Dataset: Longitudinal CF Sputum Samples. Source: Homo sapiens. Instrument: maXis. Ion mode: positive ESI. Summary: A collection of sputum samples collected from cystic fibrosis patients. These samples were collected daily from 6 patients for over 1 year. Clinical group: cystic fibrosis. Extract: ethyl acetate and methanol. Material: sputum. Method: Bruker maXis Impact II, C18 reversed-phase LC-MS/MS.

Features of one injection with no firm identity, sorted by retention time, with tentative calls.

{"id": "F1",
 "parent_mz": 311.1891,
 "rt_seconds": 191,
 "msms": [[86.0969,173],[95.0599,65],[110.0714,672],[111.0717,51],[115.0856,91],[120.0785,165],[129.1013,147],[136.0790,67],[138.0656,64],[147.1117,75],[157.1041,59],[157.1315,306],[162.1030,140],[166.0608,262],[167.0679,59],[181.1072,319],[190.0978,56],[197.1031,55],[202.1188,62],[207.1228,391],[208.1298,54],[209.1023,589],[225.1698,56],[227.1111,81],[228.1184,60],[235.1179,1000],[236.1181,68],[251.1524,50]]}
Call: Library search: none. No confident formula. By mass alone: 138.0656 C6H8N3O+, 115.0856 C5H11N2O+, 95.0599 C5H7N2+.

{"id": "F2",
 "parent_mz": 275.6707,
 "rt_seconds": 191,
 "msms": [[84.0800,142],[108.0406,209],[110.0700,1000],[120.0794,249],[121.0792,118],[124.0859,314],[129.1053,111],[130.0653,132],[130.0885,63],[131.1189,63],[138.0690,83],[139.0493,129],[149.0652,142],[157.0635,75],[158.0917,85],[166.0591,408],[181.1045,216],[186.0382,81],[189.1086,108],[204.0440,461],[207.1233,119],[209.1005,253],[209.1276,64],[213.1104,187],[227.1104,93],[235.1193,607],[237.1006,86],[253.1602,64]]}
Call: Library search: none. No confident formula.

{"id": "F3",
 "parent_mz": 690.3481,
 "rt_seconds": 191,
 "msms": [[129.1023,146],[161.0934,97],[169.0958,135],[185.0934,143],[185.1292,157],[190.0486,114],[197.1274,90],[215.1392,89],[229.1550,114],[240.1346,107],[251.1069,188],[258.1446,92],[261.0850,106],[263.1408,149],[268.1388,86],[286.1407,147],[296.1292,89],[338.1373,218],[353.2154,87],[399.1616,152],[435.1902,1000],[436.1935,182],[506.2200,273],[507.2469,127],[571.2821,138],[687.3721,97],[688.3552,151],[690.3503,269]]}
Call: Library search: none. No confident formula. By mass alone: 129.1023 C6H13N2O+.

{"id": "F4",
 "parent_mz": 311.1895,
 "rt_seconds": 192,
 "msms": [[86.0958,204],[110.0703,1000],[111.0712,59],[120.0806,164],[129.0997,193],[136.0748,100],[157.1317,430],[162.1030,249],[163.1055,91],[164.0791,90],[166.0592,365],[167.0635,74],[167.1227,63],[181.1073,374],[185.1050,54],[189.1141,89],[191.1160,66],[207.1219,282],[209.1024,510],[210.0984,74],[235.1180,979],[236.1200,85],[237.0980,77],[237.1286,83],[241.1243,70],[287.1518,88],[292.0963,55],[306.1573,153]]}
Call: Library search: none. No confident formula. By mass alone: 120.0806 C8H10N+, 110.0703 C5H8N3+, 86.0958 C5H12N+.

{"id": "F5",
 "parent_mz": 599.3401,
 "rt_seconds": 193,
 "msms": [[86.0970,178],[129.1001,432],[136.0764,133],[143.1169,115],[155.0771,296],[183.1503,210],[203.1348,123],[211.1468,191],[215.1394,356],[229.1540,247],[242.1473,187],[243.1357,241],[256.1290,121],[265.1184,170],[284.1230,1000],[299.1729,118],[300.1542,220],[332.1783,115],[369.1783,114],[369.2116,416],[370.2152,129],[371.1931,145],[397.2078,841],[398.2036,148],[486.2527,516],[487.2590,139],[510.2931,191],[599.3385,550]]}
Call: Ion C27H47N6O9+, likely [M+H]+ of C27H46N6O9; structure open. Confidence 0.78.
Fragment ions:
  86.0970 C5H12N+
  143.1169 C7H15N2O+
  211.1468 C16H19+
  229.1540 C11H21N2O3+
  242.1473 C9H18N6O2+•
  256.1290 C11H18N3O4+
  284.1230 C12H18N3O5+
  300.1542 C13H22N3O5+
  332.1783 C12H24N6O5+•
  369.1783 C18H27NO7+•
  371.1931 C18H29NO7+•
  486.2527 C21H36N5O8+
  487.2590 C21H37N5O8+•
  599.3385 C27H47N6O9+ precursor

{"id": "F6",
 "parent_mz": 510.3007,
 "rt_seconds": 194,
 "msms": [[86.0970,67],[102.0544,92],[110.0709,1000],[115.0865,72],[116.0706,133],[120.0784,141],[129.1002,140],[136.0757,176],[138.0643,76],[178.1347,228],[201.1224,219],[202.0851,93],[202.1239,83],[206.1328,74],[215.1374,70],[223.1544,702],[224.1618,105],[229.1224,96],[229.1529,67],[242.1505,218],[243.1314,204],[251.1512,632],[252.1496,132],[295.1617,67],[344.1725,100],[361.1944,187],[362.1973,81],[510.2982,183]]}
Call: Ion C23H40N7O6+, likely [M+H]+ of C23H39N7O6; structure open. Confidence 0.86.
Fragment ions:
  86.0970 C5H12N+
  102.0544 C4H8NO2+
  110.0709 C5H8N3+
  115.0865 C5H11N2O+
  116.0706 C5H10NO2+
  136.0757 C8H10NO+
  178.1347 C12H18O+•
  201.1224 C9H17N2O3+
  202.0851 C12H12NO2+
  215.1374 C10H19N2O3+
  223.1544 C11H19N4O+
  229.1224 C15H17O2+
  229.1529 C11H21N2O3+
  243.1314 C9H17N5O3+•
  251.1512 C14H21NO3+•
  344.1725 C19H24N2O4+•
  361.1944 C14H27N5O6+•
  510.2982 C23H40N7O6+ precursor

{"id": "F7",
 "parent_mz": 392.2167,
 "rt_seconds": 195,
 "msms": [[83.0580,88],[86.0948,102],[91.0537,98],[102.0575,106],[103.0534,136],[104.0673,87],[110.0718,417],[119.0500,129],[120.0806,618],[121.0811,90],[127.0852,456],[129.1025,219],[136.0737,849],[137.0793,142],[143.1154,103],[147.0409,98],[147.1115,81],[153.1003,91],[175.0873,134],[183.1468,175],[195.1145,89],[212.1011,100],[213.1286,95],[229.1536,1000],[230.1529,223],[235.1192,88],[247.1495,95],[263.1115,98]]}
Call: Ion C20H30N3O5+, likely [M+H]+ of C20H29N3O5; structure open. A better scan would help confirm this. Confidence 0.76.
Fragment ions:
  91.0537 C7H7+
  103.0534 C8H7+
  120.0806 C8H10N+
  127.0852 C6H11N2O+
  129.1025 C6H13N2O+
  147.1115 C6H15N2O2+
  212.1011 C9H14N3O3+
  229.1536 C11H21N2O3+
  230.1529 C15H20NO+
Possible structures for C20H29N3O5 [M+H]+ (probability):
  Tyr-Pro-Ile, CCC(C)C(NC(=O)C1CCCN1C(=O)C(N)Cc1ccc(O)cc1)C(=O)O, p=15%
  Tyr-Pro-Leu, CC(C)CC(NC(=O)C1CCCN1C(=O)C(N)Cc1ccc(O)cc1)C(=O)O, p=8%
  none of these, p=77%

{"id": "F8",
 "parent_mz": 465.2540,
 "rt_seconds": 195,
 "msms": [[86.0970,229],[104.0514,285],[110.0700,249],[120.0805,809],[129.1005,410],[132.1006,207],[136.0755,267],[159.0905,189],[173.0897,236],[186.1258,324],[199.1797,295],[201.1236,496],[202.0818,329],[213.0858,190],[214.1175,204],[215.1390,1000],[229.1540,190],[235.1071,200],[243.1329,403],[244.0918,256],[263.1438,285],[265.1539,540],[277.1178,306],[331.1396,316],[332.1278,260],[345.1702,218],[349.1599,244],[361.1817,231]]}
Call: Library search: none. No confident formula. By mass alone: 159.0905 C10H11N2+, 136.0755 C8H10NO+, 120.0805 C8H10N+, 110.0700 C5H8N3+.

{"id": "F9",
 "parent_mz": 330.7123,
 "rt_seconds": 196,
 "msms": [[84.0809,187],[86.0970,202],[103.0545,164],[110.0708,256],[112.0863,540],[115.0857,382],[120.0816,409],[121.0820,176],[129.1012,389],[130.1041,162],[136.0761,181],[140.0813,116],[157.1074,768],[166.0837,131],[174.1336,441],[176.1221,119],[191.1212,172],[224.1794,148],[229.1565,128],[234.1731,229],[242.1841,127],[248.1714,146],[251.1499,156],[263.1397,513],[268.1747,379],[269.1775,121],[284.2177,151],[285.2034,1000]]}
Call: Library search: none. No confident formula. By mass alone: 115.0857 C5H11N2O+, 112.0863 C5H10N3+, 110.0708 C5H8N3+, 103.0545 C8H7+, 84.0809 C5H10N+.

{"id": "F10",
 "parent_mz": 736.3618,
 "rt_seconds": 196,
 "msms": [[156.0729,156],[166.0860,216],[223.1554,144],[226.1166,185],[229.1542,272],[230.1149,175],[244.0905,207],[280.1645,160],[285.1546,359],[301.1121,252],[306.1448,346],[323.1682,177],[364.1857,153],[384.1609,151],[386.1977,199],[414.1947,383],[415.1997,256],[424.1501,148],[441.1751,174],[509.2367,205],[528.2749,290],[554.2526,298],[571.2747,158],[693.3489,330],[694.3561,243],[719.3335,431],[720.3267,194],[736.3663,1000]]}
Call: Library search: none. No confident formula. Precursor loses NH3 to 719.3335. By mass alone: 166.0860 C9H12NO2+.

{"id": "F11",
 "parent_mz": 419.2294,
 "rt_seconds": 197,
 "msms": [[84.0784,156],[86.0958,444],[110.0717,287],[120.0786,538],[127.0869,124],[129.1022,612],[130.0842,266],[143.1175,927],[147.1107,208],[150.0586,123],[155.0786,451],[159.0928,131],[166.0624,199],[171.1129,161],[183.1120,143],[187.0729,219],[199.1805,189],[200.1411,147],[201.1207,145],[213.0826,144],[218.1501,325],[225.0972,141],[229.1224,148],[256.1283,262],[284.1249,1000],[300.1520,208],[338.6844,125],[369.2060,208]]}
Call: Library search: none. No confident formula. By mass alone: 143.1175 C7H15N2O+, 129.1022 C6H13N2O+, 86.0958 C5H12N+.

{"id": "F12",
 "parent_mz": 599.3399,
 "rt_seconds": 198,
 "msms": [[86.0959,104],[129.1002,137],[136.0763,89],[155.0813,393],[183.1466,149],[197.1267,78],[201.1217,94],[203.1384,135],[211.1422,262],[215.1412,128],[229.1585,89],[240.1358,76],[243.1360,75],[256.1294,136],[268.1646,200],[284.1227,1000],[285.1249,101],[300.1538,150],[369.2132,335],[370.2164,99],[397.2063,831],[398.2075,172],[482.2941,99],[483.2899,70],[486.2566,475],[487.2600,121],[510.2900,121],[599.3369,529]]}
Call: Ion C27H47N6O9+, likely [M+H]+ of C27H46N6O9; structure open. Confidence 0.80.
Fragment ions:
  86.0959 C5H12N+
  155.0813 C7H11N2O2+
  197.1267 C10H17N2O2+
  201.1217 C9H17N2O3+
  203.1384 C9H19N2O3+
  215.1412 C15H19O+
  229.1585 C16H21O+
  243.1360 C16H19O2+
  256.1294 C13H20O5+•
  268.1646 C13H22N3O3+
  284.1227 C12H18N3O5+
  300.1538 C13H22N3O5+
  397.2063 C18H29N4O6+
  482.2941 C23H40N5O6+
  483.2899 C22H39N6O6+
  486.2566 C26H36N3O6+
  510.2900 C24H40N5O7+ (C3H7NO2 lost)
  599.3369 C27H47N6O9+ precursor

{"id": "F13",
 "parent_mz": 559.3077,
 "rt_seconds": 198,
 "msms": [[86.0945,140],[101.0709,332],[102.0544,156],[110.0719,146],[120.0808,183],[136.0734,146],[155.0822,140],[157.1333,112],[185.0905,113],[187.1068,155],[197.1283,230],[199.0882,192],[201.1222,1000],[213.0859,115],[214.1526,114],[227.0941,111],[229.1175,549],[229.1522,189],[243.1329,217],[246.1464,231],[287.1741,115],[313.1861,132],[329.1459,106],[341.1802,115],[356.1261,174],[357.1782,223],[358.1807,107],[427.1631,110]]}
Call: Tentative composition C24H43N6O9+. A better scan would help confirm this. Confidence 0.73.
Fragment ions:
  101.0709 C4H9N2O+
  102.0544 C4H8NO2+
  120.0808 C8H10N+
  136.0734 C6H8N4+•
  157.1333 C8H17N2O+
  185.0905 C8H13N2O3+
  187.1068 C8H15N2O3+
  197.1283 C10H17N2O2+
  201.1222 C9H17N2O3+
  213.0859 C9H13N2O4+
  227.0941 C14H13NO2+•
  246.1464 C13H18N4O+•
  287.1741 C17H23N2O2+
  313.1861 C14H25N4O4+
  329.1459 C15H23NO7+•
  357.1782 C17H27NO7+•

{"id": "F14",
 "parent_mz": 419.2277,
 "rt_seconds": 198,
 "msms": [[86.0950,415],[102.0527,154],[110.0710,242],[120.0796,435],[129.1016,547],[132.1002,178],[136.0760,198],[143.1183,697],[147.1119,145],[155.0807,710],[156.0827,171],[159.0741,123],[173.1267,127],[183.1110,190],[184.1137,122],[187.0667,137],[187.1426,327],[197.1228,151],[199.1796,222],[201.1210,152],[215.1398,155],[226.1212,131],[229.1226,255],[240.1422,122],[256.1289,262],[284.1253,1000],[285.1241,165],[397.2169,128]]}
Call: Tentative composition C21H31N4O5+. This spectrum alone may not be enough to confirm it. Confidence 0.65.
Fragment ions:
  110.0710 C5H8N3+
  120.0796 C8H10N+
  129.1016 C6H13N2O+
  136.0760 C8H10NO+
  147.1119 C6H15N2O2+
  155.0807 C7H11N2O2+
  173.1267 C8H17N2O2+
  187.1426 C9H19N2O2+
  197.1228 C5H17N4O4+
  199.1796 C11H23N2O+
  215.1398 C13H17N3+•
  226.1212 C15H16NO+
  256.1289 C11H18N3O4+
  284.1253 C15H16N4O2+•
  285.1241 C19H15N3+•

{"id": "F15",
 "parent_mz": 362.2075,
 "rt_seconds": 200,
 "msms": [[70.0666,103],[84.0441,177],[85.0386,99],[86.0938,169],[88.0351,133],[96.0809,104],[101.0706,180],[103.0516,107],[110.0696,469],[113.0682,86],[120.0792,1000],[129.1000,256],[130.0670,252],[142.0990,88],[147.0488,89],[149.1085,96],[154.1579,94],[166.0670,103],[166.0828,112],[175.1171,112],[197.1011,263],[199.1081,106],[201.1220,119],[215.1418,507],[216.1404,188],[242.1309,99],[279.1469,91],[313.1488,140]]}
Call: Tentative composition C19H28N3O4+. A better scan would help confirm this.

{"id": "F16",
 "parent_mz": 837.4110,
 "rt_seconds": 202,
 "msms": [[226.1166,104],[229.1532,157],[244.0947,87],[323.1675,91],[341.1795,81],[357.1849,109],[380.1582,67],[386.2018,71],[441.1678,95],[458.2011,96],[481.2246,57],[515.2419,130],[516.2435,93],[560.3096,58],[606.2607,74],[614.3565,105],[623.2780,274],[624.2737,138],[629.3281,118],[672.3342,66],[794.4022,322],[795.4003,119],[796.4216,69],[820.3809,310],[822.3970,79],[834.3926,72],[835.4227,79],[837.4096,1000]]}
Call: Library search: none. No confident formula. Precursor loses NH3 to 820.3809, C2H2O to 795.4003, HNCO to 794.4022.

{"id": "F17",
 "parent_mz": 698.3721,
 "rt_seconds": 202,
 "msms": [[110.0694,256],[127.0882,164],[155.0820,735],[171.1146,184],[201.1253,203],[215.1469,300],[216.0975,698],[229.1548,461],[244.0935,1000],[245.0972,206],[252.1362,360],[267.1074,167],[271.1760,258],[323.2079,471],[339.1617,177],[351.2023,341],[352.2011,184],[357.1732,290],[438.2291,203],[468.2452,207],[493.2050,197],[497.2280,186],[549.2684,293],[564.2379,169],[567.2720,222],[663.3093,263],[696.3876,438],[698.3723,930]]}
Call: Tentative composition C31H52N7O11+. A better scan would help confirm this. Confidence 0.74.
Fragment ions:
  201.1253 C12H15N3+•
  244.0935 C10H10N7O+
  252.1362 C17H18NO+
  271.1760 C12H23N4O3+
  339.1617 C10H23N6O7+
  352.2011 C21H26N3O2+
  357.1732 C14H29O10+
  438.2291 C15H32N7O8+
  493.2050 C25H33O10+
  497.2280 C18H35N5O11+•
  564.2379 C26H36N4O10+•
  567.2720 C25H39N6O9+
  698.3723 C31H52N7O11+ precursor

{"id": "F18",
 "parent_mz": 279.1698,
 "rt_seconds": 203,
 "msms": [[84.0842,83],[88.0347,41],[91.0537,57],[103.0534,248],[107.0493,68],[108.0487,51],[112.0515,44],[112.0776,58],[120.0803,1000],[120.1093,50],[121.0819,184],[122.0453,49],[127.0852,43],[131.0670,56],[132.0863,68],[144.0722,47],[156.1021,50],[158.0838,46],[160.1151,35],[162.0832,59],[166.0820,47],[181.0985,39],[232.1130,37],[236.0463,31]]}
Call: Ion C15H23N2O3+, likely [M+H]+ of C15H22N2O3; structure open. A better scan would help confirm this. Confidence 0.90.
Fragment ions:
  91.0537 C7H7+
  103.0534 C8H7+
  107.0493 C7H7O+
  120.0803 C8H10N+
  127.0852 C6H11N2O+
  156.1021 C8H14NO2+
Possible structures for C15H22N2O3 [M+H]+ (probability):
  H-Phe-Leu-OH, CC(C)CC(NC(=O)C(N)Cc1ccccc1)C(=O)O, p=13%
  Phenylalanylisoleucine, CCC(C)C(NC(=O)C(N)Cc1ccccc1)C(=O)O, p=7%
  none of these, p=80%

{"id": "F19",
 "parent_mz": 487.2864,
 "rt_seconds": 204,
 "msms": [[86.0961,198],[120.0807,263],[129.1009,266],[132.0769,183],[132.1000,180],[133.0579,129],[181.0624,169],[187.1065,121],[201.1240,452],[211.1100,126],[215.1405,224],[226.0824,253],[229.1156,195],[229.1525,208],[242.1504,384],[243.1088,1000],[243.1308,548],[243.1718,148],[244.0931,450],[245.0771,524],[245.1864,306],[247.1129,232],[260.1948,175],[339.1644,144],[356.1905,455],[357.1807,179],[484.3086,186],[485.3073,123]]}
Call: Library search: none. No confident formula. By mass alone: 120.0807 C8H10N+, 86.0961 C5H12N+.
